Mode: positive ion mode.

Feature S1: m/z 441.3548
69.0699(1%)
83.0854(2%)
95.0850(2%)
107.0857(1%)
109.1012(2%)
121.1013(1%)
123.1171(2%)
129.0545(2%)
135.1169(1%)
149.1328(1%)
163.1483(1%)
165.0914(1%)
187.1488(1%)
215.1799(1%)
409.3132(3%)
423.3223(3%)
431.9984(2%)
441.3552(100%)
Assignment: C24H50NaO5+; most likely C24H50O5 as [M+Na]+. No structure assigned. Another ion of the same compound would help confirm this. (p = 0.91). Retention 11.2 min.
Fragment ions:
  441.3552 C24H50NaO5+ precursor
  163.1483 C12H19+
  149.1328 C11H17+
  135.1169 C10H15+
  129.0545 C6H9O3+
  123.1171 C9H15+
  121.1013 C9H13+
  109.1012 C8H13+
  107.0857 C8H11+
  95.0850 C7H11+
  83.0854 C6H11+
  69.0699 C5H9+

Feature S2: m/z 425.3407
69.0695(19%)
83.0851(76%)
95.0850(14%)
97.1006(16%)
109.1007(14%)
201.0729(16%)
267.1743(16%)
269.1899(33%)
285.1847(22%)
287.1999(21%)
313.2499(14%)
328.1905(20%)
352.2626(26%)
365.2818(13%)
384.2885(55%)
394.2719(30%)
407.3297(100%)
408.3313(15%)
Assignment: Losses from the precursor: H2O to 407.3297. Fragments with one fitting formula: 109.1007 C8H13+, 97.1006 C7H13+, 95.0850 C7H11+, 83.0851 C6H11+, 69.0695 C5H9+. Formula: undetermined. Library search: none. Retention 11.2 min.

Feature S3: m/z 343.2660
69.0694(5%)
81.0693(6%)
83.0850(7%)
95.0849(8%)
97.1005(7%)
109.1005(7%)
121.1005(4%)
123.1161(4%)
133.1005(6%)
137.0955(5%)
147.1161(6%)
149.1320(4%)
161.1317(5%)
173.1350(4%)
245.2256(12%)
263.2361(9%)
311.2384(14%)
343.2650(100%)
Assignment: Best ion formula, uncertain: C20H39O2S+. (p = 0.56). Retention 11.2 min.
Fragment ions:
  343.2650 C20H39O2S+ precursor
  311.2384 C19H35OS+ (loss of CH4O)
  263.2361 C18H31O+ (loss of C2H8OS)
  245.2256 C18H29+ (loss of C2H10O2S)
  173.1350 C10H21S+ (loss of C10H18O2)
  161.1317 C12H17+ (loss of C8H22O2S)
  149.1320 C11H17+ (loss of C9H22O2S)
  147.1161 C11H15+ (loss of C9H24O2S)
  137.0955 C9H13O+
  133.1005 C10H13+
  123.1161 C9H15+
  121.1005 C9H13+
  109.1005 C8H13+
  97.1005 C7H13+
  95.0849 C7H11+
  83.0850 C6H11+
  81.0693 C6H9+
  69.0694 C5H9+

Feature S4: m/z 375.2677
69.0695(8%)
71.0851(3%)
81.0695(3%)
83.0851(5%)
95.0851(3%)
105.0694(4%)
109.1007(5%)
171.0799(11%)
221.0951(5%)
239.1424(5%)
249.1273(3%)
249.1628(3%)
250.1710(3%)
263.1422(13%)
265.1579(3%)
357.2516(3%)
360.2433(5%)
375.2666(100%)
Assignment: Best ion formula, uncertain: C27H35O+. This scan alone may not settle the call. (p = 0.75). Retention 11.2 min.
Fragment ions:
  375.2666 C27H35O+ precursor
  360.2433 C26H32O+•
  265.1579 C19H21O+ (loss of C8H14)
  263.1422 C19H19O+ (loss of C8H16)
  250.1710 C19H22+•
  249.1628 C19H21+ (loss of C8H14O)
  239.1424 C17H19O+ (loss of C10H16)
  221.0951 C16H13O+ (loss of C11H22)
  171.0799 C12H11O+
  109.1007 C8H13+
  105.0694 C8H9+
  95.0851 C7H11+
  83.0851 C6H11+
  81.0695 C6H9+
  71.0851 C5H11+
  69.0695 C5H9+

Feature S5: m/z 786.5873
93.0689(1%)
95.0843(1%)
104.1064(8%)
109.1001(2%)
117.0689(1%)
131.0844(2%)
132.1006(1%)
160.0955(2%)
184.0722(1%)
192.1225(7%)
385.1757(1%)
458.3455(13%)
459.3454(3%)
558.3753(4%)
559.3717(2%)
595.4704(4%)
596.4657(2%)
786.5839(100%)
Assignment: Best ion formula, uncertain: C47H80NO8+. Retention 11.8 min.
Fragment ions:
  786.5839 C47H80NO8+ precursor
  596.4657 C38H62NO4+ (loss of C9H18O4)
  595.4704 C39H63O4+ (loss of C8H17NO4)
  558.3753 C33H52NO6+
  459.3454 C29H47O4+
  458.3455 C25H48NO6+
  192.1225 C8H18NO4+
  160.0955 C7H14NO3+
  132.1006 C6H14NO2+
  131.0844 C10H11+
  117.0689 C9H9+
  109.1001 C8H13+
  104.1064 C5H14NO+
  95.0843 C7H11+
  93.0689 C7H9+

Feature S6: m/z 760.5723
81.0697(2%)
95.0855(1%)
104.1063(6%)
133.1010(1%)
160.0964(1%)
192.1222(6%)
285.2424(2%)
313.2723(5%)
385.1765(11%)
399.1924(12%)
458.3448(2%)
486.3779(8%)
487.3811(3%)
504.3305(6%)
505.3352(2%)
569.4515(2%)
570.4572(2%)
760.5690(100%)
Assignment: Best ion formula, uncertain: C45H78NO8+. This scan alone may not settle the call. (p = 0.82). Retention 11.8 min.
Fragment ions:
  760.5690 C45H78NO8+ precursor
  504.3305 C29H46NO6+
  486.3779 C27H52NO6+
  458.3448 C25H48NO6+
  313.2723 C19H37O3+
  192.1222 C8H18NO4+
  160.0964 C7H14NO3+
  133.1010 C10H13+
  104.1063 C5H14NO+
  95.0855 C7H11+
  81.0697 C6H9+

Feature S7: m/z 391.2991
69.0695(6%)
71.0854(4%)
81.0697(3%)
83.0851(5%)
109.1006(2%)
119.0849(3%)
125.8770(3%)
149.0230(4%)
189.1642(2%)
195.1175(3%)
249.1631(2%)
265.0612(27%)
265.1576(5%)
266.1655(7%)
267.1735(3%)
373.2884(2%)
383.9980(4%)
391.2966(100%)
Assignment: Fragments with one fitting formula: 119.0849 C9H11+, 109.1006 C8H13+, 83.0851 C6H11+, 81.0697 C6H9+, 71.0854 C5H11+, 69.0695 C5H9+. Formula: undetermined. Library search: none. Retention 11.9 min.

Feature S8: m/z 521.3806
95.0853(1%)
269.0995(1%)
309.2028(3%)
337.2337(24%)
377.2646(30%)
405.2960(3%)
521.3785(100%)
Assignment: C29H54NaO6+; most likely C29H54O6 as [M+Na]+. No structure assigned. (p = 0.97). Retention 12.0 min.
Fragment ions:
  521.3785 C29H54NaO6+ precursor
  405.2960 C23H42NaO4+ (loss of C6H12O2)
  377.2646 C21H38NaO4+ (loss of C8H16O2)
  337.2337 C18H34NaO4+ (loss of C11H20O2)
  309.2028 C16H30NaO4+

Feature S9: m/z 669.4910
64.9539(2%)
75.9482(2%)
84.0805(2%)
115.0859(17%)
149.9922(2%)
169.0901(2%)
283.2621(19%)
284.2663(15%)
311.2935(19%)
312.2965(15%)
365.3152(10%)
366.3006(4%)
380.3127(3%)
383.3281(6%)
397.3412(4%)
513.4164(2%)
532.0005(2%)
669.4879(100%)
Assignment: Fragments with one fitting formula: 115.0859 C5H11N2O+, 84.0805 C5H10N+. Formula: undetermined. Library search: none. Retention 12.1 min.

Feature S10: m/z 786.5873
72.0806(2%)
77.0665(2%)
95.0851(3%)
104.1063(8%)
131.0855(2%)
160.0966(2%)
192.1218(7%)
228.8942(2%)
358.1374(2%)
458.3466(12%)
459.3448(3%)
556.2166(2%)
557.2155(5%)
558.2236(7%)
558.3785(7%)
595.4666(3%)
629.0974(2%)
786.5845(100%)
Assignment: C47H80NO8+; most likely C47H79NO8 as [M+H]+. No structure assigned. Retention 12.4 min.

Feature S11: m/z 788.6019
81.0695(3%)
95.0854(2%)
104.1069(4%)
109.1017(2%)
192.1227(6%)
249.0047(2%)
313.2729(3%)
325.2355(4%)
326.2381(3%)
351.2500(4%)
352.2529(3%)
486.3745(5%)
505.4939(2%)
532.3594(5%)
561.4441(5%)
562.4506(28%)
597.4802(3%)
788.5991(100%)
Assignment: Fragments with one fitting formula: 104.1069 C5H14NO+, 95.0854 C7H11+, 81.0695 C6H9+. Formula: undetermined. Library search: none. Retention 12.6 min.

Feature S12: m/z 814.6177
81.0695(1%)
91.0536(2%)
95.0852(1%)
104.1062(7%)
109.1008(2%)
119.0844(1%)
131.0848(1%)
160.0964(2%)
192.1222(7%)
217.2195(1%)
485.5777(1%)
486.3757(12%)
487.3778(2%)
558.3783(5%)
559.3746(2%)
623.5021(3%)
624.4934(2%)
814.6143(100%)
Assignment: Fragments with one fitting formula: 160.0964 C7H14NO3+, 131.0848 C10H11+, 109.1008 C8H13+, 104.1062 C5H14NO+, 95.0852 C7H11+, 91.0536 C7H7+, 81.0695 C6H9+. Commonly read as 104.1062 (choline), though other structures fit. Formula: undetermined. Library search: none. Retention 12.7 min.

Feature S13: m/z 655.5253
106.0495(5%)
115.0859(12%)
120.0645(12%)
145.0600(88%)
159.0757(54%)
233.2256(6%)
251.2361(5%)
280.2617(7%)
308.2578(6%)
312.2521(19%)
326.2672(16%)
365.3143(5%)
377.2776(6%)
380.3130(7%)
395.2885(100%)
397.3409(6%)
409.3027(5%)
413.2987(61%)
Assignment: C37H71N2O7+; most likely C37H70N2O7 as [M+H]+. No structure assigned. Likely class: Carboxylic acids and derivatives. (p = 0.98). Retention 12.8 min.
Fragment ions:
  413.2987 C22H41N2O5+
  397.3409 C23H45N2O3+
  395.2885 C22H39N2O4+
  365.3143 C22H41N2O2+
  326.2672 C19H36NO3+
  312.2521 C18H34NO3+
  308.2578 C19H34NO2+
  280.2617 C18H34NO+
  251.2361 C17H31O+
  233.2256 C17H29+
  159.0757 C6H11N2O3+
  145.0600 C5H9N2O3+
  120.0645 C4H10NO3+
  115.0859 C5H11N2O+
  106.0495 C3H8NO3+
Structure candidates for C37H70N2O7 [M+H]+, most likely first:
  CC(C)CCCCCCCCCCCC(=O)OC(CCCCCCCCCCCC(C)C)CC(=O)NCC(=O)NC(CO)C(=O)O (0.30)
  NAGlySer 15:0/17:0, CCCCCCCCCCCCCCC(=O)OC(CCCCCCCC)CCCCCCCC(=O)NCC(=O)NC(CO)C(=O)O (0.13)
  other (0.57)

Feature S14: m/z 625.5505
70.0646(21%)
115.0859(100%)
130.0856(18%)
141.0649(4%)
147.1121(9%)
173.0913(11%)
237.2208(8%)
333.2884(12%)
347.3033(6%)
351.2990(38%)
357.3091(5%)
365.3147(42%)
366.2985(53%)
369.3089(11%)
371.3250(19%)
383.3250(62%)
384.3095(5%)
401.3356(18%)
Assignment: C37H73N2O5+; most likely C37H72N2O5 as [M+H]+. No structure assigned. Likely class: Carboxylic acids and derivatives. (p = 0.97). Retention 12.8 min.
Fragment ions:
  401.3356 C22H45N2O4+
  384.3095 C22H42NO4+
  383.3250 C22H43N2O3+
  371.3250 C21H43N2O3+
  369.3089 C21H41N2O3+
  366.2985 C22H40NO3+
  365.3147 C22H41N2O2+
  357.3091 C20H41N2O3+
  351.2990 C21H39N2O2+
  333.2884 C21H37N2O+
  237.2208 C16H29O+
  173.0913 C7H13N2O3+
  147.1121 C6H15N2O2+
  141.0649 C6H9N2O2+
  130.0856 C6H12NO2+
  115.0859 C5H11N2O+
  70.0646 C4H8N+
Structure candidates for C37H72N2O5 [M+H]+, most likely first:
  Ornithine-containing lipid, CC(C)CCCCCCCCCCCC(=O)OC(CCCCCCCCCCCC(C)C)CC(=O)NC(CCCN)C(=O)O (0.14)
  CCCCCCCCCCCCCCCC(=O)OC(CCCCCCCC)CCCCCCC(=O)NC(CCCN)C(=O)O (0.04)
  other (0.82)

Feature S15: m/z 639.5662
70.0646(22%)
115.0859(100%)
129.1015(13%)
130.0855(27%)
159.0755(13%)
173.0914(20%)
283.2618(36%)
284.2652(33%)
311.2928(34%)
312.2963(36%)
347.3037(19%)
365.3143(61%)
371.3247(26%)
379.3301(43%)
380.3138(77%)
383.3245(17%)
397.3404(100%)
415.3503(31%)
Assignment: Tentatively 5-amino-2-(7-icosanoyloxytridecanoylamino)pentanoic acid, CCCCCCCCCCCCCCCCCCCC(=O)OC(CCCCCC)CCCCCC(=O)NC(CCCN)C(=O)O or a related isomer (C38H74N2O5, [M+H]+). Likely class: Carboxylic acids and derivatives. (p = 0.52). Retention 12.9 min.
Fragment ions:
  415.3503 C23H47N2O4+
  397.3404 C23H45N2O3+
  383.3245 C22H43N2O3+
  380.3138 C23H42NO3+
  379.3301 C23H43N2O2+
  371.3247 C21H43N2O3+
  365.3143 C22H41N2O2+
  347.3037 C22H39N2O+
  311.2928 C20H39O2+
  283.2618 C18H35O2+
  173.0914 C7H13N2O3+
  159.0755 C6H11N2O3+
  130.0855 C6H12NO2+
  129.1015 C6H13N2O+
  115.0859 C5H11N2O+
  70.0646 C4H8N+

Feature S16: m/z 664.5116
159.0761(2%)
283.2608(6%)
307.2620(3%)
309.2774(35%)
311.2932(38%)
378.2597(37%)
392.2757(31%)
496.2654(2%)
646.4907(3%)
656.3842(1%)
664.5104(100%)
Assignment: C37H71NNaO7+; most likely C37H71NO7 as [M+Na]+. No structure assigned. (p = 0.85). Retention 12.9 min.
Fragment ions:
  664.5104 C37H71NNaO7+ precursor
  392.2757 C21H39NNaO4+
  378.2597 C20H37NNaO4+
  311.2932 C20H39O2+
  309.2774 C20H37O2+
  307.2620 C20H35O2+

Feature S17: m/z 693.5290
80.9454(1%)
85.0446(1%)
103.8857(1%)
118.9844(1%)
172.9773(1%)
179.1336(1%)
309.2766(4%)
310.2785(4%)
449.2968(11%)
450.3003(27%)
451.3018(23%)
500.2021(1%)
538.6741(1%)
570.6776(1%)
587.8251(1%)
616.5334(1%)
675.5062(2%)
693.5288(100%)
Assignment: C38H72N2NaO7+; most likely C38H72N2O7 as [M+Na]+. No structure assigned. The selected precursor is its M+2 isotope peak. (p = 0.76). Retention 13.3 min.

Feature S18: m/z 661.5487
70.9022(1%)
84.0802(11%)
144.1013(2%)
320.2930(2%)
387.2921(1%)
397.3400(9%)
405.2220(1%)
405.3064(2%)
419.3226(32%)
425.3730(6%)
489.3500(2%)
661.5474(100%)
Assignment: Tentatively 5-amino-2-(7-icosanoyloxytridecanoylamino)pentanoic acid, CCCCCCCCCCCCCCCCCCCC(=O)OC(CCCCCC)CCCCCC(=O)NC(CCCN)C(=O)O or a related isomer (C38H74N2O5, [M+Na]+). Likely class: Carboxylic acids and derivatives. Another ion of the same compound would help confirm this. (p = 0.52). Retention 13.5 min.
Fragment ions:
  661.5474 C38H74N2NaO5+ precursor
  419.3226 C23H44N2NaO3+
  405.3064 C22H42N2NaO3+
  397.3400 C23H45N2O3+
  320.2930 C21H38NO+
  144.1013 C7H14NO2+
  84.0802 C5H10N+

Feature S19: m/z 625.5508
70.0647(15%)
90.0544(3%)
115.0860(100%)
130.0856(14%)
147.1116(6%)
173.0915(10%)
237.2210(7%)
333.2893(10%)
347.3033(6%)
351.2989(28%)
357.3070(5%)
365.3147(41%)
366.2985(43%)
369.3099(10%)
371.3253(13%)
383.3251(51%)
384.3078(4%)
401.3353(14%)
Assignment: C37H73N2O5+; most likely C37H72N2O5 as [M+H]+. No structure assigned. (p = 0.97). Retention 13.5 min.
Fragment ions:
  401.3353 C22H45N2O4+
  383.3251 C22H43N2O3+
  371.3253 C21H43N2O3+
  369.3099 C21H41N2O3+
  366.2985 C22H40NO3+
  365.3147 C22H41N2O2+
  351.2989 C21H39N2O2+
  333.2893 C21H37N2O+
  237.2210 C16H29O+
  173.0915 C7H13N2O3+
  147.1116 C6H15N2O2+
  130.0856 C6H12NO2+
  115.0860 C5H11N2O+
  70.0647 C4H8N+
Structure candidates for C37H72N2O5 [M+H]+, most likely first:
  Ornithine-containing lipid, CC(C)CCCCCCCCCCCC(=O)OC(CCCCCCCCCCCC(C)C)CC(=O)NC(CCCN)C(=O)O (0.14)
  CCCCCCCCCCCCCCCC(=O)OC(CCCCCCCC)CCCCCCC(=O)NC(CCCN)C(=O)O (0.04)
  other (0.82)

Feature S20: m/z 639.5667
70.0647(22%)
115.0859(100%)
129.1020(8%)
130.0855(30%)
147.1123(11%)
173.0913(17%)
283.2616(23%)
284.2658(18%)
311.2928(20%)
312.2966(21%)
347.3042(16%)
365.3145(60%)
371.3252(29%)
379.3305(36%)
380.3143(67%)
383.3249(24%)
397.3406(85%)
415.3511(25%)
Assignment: Tentatively 5-amino-2-(7-icosanoyloxytridecanoylamino)pentanoic acid, CCCCCCCCCCCCCCCCCCCC(=O)OC(CCCCCC)CCCCCC(=O)NC(CCCN)C(=O)O or a related isomer (C38H74N2O5, [M+H]+). (p = 0.52). Retention 13.9 min.
Fragment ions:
  415.3511 C23H47N2O4+
  397.3406 C23H45N2O3+
  383.3249 C22H43N2O3+
  380.3143 C23H42NO3+
  379.3305 C23H43N2O2+
  371.3252 C21H43N2O3+
  365.3145 C22H41N2O2+
  347.3042 C22H39N2O+
  311.2928 C20H39O2+
  283.2616 C18H35O2+
  173.0913 C7H13N2O3+
  147.1123 C6H15N2O2+
  130.0855 C6H12NO2+
  129.1020 C6H13N2O+
  115.0859 C5H11N2O+
  70.0647 C4H8N+

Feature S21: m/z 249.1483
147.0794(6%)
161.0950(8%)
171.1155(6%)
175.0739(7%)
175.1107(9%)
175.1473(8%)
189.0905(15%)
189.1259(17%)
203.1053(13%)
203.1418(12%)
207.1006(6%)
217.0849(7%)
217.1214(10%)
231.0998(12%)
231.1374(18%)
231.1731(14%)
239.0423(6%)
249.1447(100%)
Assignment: Losses from the precursor: H2O to 231.1374, CH2O2 to 203.1418, C2H6O to 203.1053, C2H4O2 to 189.1259. Fragments with one fitting formula: 161.0950 C11H13O+, 147.0794 C10H11O+. Formula: undetermined. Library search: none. Retention 14.6 min.

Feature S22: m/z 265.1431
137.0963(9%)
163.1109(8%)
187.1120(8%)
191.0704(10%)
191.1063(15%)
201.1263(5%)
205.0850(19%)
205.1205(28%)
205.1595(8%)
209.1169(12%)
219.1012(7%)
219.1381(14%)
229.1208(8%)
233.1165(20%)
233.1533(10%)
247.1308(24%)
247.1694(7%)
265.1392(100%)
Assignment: Losses from the precursor: H2O to 247.1308, CH4O to 233.1165, 2 H2O to 229.1208, C2H4O2 to 205.1205. Fragments with one fitting formula: 163.1109 C11H15O+. Formula: undetermined. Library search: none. Retention 14.7 min.

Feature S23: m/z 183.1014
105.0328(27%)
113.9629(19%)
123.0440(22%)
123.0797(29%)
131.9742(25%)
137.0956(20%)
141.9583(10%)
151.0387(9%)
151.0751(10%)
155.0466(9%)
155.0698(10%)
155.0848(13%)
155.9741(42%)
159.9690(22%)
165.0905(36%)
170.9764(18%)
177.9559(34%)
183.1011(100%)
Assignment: C10H15O3+; most likely C10H14O3 as [M+H]+. No structure assigned. Retention 15.0 min.

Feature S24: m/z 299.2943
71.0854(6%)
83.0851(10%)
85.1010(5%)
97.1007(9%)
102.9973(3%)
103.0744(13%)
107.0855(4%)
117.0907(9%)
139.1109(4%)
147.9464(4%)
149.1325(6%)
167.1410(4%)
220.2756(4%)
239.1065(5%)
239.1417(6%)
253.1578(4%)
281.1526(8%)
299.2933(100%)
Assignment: C19H39O2+; most likely C19H38O2 as [M+H]+. No structure assigned. Retention 16.0 min.

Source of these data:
Source given for the study: environmental samples
Acquired on: LTQ Orbitrap Elite
Sample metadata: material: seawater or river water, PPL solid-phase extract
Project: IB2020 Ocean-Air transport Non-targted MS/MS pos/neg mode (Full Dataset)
